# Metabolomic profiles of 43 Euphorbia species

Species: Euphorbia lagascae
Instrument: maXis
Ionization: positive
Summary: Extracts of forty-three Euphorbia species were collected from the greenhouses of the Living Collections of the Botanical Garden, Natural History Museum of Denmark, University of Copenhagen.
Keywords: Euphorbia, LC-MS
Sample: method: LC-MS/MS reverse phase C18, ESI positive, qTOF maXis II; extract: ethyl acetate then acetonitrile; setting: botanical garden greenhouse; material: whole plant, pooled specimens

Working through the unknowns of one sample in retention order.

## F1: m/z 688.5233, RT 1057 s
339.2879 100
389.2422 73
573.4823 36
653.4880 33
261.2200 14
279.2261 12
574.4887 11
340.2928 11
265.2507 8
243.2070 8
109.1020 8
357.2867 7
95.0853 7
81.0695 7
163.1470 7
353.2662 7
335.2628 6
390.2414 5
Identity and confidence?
By mass alone: 163.1470 C12H19+, 95.0853 C7H11+, 81.0695 C6H9+.

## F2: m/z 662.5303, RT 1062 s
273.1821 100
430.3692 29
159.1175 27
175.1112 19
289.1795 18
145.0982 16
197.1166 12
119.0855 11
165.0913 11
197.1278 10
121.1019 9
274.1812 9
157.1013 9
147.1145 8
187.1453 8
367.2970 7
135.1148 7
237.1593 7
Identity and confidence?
By mass alone: 119.0855 C9H11+.

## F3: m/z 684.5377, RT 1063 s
355.2796 100 C21H39O4+
277.2144 85 C18H29O2+
261.2209 70
393.2607 56
377.2652 41
589.4784 15 C37H65O5+ (C2H9NO3 lost)
109.0999 15 C8H13+
135.1170 14
93.0686 13 C7H9+
147.1140 13
633.5091 13
243.2082 13 C18H27+
313.2668 13
149.1303 12
356.2859 12
163.1459 11 C12H19+
394.2646 10
278.2168 10
Identity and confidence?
Ion formula probably C39H74NO8+.

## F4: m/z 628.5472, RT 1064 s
313.2703 100 C19H37O3+
337.2711 71 C21H37O3+
575.4970 54 C37H67O4+ (2 H2O + NH3 lost)
263.2348 15 C18H31O+
576.5035 14 C37H68O4+•
314.2726 11
245.2226 9
95.0842 8 C7H11+
338.2754 8
109.1002 5 C8H13+
239.2364 4
123.1152 3
137.1299 3
335.2583 3
135.1167 3
409.3803 3
331.2879 3
175.1470 2
Best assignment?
Ion formula probably C37H74NO6+.

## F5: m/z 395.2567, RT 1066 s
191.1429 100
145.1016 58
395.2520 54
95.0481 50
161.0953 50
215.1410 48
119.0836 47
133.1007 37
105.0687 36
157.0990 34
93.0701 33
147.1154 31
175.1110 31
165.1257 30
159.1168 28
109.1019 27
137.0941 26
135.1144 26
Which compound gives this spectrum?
By mass alone: 105.0687 C8H9+, 93.0701 C7H9+. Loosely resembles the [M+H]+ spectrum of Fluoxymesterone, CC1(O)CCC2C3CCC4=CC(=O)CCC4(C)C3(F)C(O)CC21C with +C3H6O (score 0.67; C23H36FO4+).

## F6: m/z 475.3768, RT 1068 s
195.0641 100 C10H11O4+
177.0535 97 C10H9O3+
475.3739 20 precursor
196.0664 8
178.0565 6
145.0266 5 C9H5O2+
What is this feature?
Tentatively icosyl (E)-3-(4-hydroxy-3-methoxyphenyl)prop-2-enoate, CCCCCCCCCCCCCCCCCCCCOC(=O)C=Cc1ccc(O)c(OC)c1 or a related isomer (C30H50O4, [M+H]+).
Ranked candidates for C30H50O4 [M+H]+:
  icosyl (E)-3-(4-hydroxy-3-methoxyphenyl)prop-2-enoate, CCCCCCCCCCCCCCCCCCCCOC(=O)C=Cc1ccc(O)c(OC)c1: 66%
  something else: 34%

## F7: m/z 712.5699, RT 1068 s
171.1365 100 C10H19O2+
269.1724 85 C15H25O4+
439.3014 54 C25H43O6+
411.3435 40 C25H47O4+
579.4574 22 C35H63O6+
267.1942 16 C16H27O3+
525.4130 15 C31H57O6+
225.1836 14 C14H25O2+
270.1750 8
440.3046 8
412.3439 7
249.1824 7 C16H25O2+
243.1919 7
172.1399 6
580.4579 5
231.1594 4
149.1312 4
313.2717 4
Best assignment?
Ion C41H78NO8+, likely [M+NH4]+ of C41H74O8; structure open.

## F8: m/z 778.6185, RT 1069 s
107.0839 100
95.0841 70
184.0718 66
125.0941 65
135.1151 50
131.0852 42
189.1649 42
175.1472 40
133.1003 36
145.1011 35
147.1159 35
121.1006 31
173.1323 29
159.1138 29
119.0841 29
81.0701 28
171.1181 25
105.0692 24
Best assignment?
By mass alone: 131.0852 C10H11+, 119.0841 C9H11+, 107.0839 C8H11+, 105.0692 C8H9+, 95.0841 C7H11+, 81.0701 C6H9+.

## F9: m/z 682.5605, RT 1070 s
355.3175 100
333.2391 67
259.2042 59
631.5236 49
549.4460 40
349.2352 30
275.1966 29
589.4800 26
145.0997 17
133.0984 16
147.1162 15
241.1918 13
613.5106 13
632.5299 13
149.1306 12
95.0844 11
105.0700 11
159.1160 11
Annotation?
By mass alone: 159.1160 C12H15+, 145.0997 C11H13+, 95.0844 C7H11+.

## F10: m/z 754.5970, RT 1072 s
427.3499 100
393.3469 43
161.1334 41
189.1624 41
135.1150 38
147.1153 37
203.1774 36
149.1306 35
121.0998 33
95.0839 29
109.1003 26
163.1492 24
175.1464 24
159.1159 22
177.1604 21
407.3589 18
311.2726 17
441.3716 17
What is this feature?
By mass alone: 159.1159 C12H15+, 109.1003 C8H13+, 95.0839 C7H11+.

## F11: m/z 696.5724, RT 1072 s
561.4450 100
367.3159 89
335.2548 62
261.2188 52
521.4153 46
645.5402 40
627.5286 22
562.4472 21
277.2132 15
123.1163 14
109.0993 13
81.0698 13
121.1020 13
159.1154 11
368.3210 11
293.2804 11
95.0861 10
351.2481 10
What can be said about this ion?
By mass alone: 159.1154 C12H15+, 123.1163 C9H15+, 81.0698 C6H9+.

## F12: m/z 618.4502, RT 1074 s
165.1254 100 C11H17O+
145.0989 24
95.0477 20 C6H7O+
191.1405 16 C13H19O+
133.1003 16
157.0994 16 C12H13+
95.0856 15 C7H11+
123.1149 15
105.0686 14 C8H9+
159.1149 14 C12H15+
147.1152 13
109.0636 13 C7H9O+
107.0835 12
121.0999 11
119.0847 11 C9H11+
197.1297 10
81.0695 10 C6H9+
147.0769 10
What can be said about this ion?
Ion C40H60NO4+, likely [M+NH4]+ of C40H56O4; structure open.

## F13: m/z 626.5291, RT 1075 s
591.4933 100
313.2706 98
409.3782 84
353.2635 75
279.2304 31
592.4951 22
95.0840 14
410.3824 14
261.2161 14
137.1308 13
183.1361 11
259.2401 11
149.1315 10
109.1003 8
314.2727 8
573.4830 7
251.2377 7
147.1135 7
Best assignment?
By mass alone: 137.1308 C10H17+, 109.1003 C8H13+, 95.0840 C7H11+.

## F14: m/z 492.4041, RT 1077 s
195.0640 100 C10H11O4+
177.0534 77 C10H9O3+
475.3748 67 C30H51O4+ (NH3 lost)
476.3765 10
196.0655 6
178.0570 4
145.0260 4
Annotation?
Tentatively icosyl (E)-3-(4-hydroxy-3-methoxyphenyl)prop-2-enoate, CCCCCCCCCCCCCCCCCCCCOC(=O)C=Cc1ccc(O)c(OC)c1 or a related isomer (C30H50O4, [M+NH4]+).
Ranked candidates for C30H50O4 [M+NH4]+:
  icosyl (E)-3-(4-hydroxy-3-methoxyphenyl)prop-2-enoate, CCCCCCCCCCCCCCCCCCCCOC(=O)C=Cc1ccc(O)c(OC)c1: 65%
  something else: 35%

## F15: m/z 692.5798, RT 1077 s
277.2132 100 C18H29O2+
549.4813 31 C35H65O4+
123.1151 16 C9H15+
259.2028 16 C18H27O+
207.1376 15
163.1467 10 C12H19+
278.2166 9
550.4828 7
241.1949 7
217.1931 7 C16H25+
135.1174 6
121.1006 6
93.0678 5
81.0701 5 C6H9+
147.1139 4
161.1306 4
95.0830 4
149.1300 4
Identity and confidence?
Ion formula probably C42H78NO6+.

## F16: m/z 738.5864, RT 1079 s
269.1723 100 C15H25O4+
171.1358 86 C10H19O2+
439.3005 77 C25H43O6+
437.3576 70 C27H49O4+
306.1332 42
605.4734 39 C37H65O6+
267.1889 26
225.1830 24 C14H25O2+
243.1938 15 C14H27O3+
440.3103 11 C25H44O6+•
606.4732 11
411.3651 10
551.4238 10 C33H59O6+
107.0850 9 C8H11+
172.1390 9
264.1467 9
438.3565 9 C26H48NO4+
247.2484 9
Best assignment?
Ion formula probably C43H80NO8+.

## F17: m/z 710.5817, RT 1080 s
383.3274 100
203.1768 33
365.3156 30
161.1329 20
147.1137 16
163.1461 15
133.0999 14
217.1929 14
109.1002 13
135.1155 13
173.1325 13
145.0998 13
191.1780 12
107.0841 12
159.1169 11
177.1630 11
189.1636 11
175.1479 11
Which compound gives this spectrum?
By mass alone: 163.1461 C12H19+, 145.0998 C11H13+, 109.1002 C8H13+, 107.0841 C8H11+.

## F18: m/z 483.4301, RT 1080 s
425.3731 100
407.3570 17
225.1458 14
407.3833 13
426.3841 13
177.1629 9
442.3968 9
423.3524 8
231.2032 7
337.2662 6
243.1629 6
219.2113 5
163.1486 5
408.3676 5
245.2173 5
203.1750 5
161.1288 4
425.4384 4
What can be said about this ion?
Formula candidates: C32H55N2O+, score 0.27.

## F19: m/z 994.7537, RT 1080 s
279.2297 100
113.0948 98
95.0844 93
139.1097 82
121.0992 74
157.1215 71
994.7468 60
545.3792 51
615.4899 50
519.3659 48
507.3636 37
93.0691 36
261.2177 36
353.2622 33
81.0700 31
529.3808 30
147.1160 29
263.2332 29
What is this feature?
By mass alone: 157.1215 C9H17O2+, 95.0844 C7H11+, 93.0691 C7H9+, 81.0700 C6H9+.

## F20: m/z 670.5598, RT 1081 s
341.3013 100 C21H41O3+
261.2174 64
335.2528 63
495.3987 44 C30H55O5+
243.2079 24 C18H27+
351.2498 23 C21H35O4+
245.1352 17 C12H21O5+
409.3762 14
145.0999 14 C11H13+
121.0991 13
410.3833 12
163.1493 12
619.5055 12
149.1324 11
95.0831 10
109.1050 10
601.5131 10
342.3143 10 C24H40N+
Annotation?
Ion formula probably C39H76NO7+.

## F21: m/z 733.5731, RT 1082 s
275.1983 100 C18H27O2+
203.1776 69 C15H23+
441.3681 59 C30H49O2+
293.2087 56 C18H29O3+
109.0999 43 C8H13+
147.1150 36
133.0999 32
95.0846 31 C7H11+
161.1311 30
135.1148 30
149.1316 28
121.1005 27
107.0831 26
159.1147 26 C12H15+
175.1473 25 C13H19+
191.1792 23
189.1620 22 C14H21+
177.1639 21
Identity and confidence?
Ion formula probably C48H77O5+.

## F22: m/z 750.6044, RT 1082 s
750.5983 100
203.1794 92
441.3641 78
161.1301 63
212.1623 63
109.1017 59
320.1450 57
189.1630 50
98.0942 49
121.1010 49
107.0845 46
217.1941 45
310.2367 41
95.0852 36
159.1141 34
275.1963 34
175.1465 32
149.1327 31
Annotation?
By mass alone: 107.0845 C8H11+, 95.0852 C7H11+.

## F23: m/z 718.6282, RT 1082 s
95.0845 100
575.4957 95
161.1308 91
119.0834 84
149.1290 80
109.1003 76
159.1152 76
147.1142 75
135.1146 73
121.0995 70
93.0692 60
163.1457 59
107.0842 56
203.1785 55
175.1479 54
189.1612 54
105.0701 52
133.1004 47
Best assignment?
By mass alone: 159.1152 C12H15+, 109.1003 C8H13+, 107.0842 C8H11+, 95.0845 C7H11+, 93.0692 C7H9+.

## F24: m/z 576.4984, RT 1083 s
277.2130 100 C18H29O2+
149.1313 24
259.2010 23
159.1148 20 C12H15+
135.1143 18
173.1311 18 C13H17+
150.0522 16
133.0989 16
278.2134 16
121.1005 11
147.1157 10
107.0854 9 C8H11+
109.1009 8 C8H13+
163.1480 7
241.1903 7
277.2484 7
93.0668 6
131.0835 5
Identity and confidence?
Ion formula probably C36H66NO4+.

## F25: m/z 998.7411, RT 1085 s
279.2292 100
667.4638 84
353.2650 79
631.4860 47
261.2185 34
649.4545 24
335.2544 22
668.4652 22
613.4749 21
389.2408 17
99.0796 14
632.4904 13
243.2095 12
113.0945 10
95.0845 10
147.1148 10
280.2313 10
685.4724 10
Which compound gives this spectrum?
By mass alone: 95.0845 C7H11+.
